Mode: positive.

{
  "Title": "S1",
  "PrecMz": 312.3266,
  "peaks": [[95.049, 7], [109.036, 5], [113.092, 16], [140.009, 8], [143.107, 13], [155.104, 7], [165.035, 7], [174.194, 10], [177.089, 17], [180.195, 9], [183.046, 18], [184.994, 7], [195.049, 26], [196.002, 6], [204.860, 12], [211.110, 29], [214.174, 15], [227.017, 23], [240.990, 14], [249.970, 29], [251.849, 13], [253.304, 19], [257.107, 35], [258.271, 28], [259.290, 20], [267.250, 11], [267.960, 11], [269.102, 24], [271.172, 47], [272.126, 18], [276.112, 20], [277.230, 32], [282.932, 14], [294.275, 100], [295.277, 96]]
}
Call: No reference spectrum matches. No confident formula. Fragments with one fitting formula: 95.049 C6H7O+. It comes off at 54 s.

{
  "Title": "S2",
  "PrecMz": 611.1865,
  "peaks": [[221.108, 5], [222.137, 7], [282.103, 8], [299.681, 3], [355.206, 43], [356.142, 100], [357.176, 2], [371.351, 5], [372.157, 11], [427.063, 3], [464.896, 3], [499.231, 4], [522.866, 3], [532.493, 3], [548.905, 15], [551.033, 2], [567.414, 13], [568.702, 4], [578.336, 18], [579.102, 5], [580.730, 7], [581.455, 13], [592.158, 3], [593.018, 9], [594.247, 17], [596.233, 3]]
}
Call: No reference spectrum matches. Ranked ion formulas (unconfirmed): C30H31N2O12+, score 0.10. It comes off at 104 s.

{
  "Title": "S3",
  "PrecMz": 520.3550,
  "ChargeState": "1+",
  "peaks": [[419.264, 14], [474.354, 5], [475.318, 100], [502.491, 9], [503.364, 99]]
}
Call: Ion formula probably C30H51NO4P+. A better scan would help confirm this. Some main peaks are unassigned, so the spectrum may be mixed. It comes off at 174 s.

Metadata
Organism: Homo sapiens
MS platform: LTQ Orbitrap Velos
Preparation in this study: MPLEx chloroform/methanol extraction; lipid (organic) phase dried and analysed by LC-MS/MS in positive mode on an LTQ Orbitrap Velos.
Material: Calu-3 2B4 cells
Treatment: MERS-CoV expressing RFP infection
Time: 0 hours
Method: lipidomics, positive mode
Project: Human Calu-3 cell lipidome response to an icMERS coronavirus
